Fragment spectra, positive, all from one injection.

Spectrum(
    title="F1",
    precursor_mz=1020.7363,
    ions=[(1020.7393, 100, "C62H103NO8P+ precursor"), (1017.4828, 4), (837.6844, 3), (818.6613, 1), (778.6115, 1), (710.5073, 1), (654.6151, 1), (652.5340, 1), (184.0738, 13, "C5H15NO4P+")]
)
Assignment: Probably PC 54:11, C62H102NO8P, as [M+H]+. tR 491 s.

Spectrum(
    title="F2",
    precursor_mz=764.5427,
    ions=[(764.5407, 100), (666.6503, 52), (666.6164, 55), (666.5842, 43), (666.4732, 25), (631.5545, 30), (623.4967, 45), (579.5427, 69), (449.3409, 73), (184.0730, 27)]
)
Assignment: Probably PS 34:0, C40H78NO10P, as [M+H]+. tR 492 s.

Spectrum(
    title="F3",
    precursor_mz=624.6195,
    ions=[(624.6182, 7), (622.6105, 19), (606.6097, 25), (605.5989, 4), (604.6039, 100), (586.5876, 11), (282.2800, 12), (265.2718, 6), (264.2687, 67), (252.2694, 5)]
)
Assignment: Probably Cer 40:1;O2, C40H79NO3, as [M+H]+. What was isolated is the M+2 isotope of that ion. tR 505 s.

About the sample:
Organism: Mus musculus
Sample metadata: genotype: ABCA1/ABCG1 double knockout, RPE specific (Tyrosinase Cre); sex: male; method: QTOF positive mode; material: retinal tissue; time: 1 year old
Study: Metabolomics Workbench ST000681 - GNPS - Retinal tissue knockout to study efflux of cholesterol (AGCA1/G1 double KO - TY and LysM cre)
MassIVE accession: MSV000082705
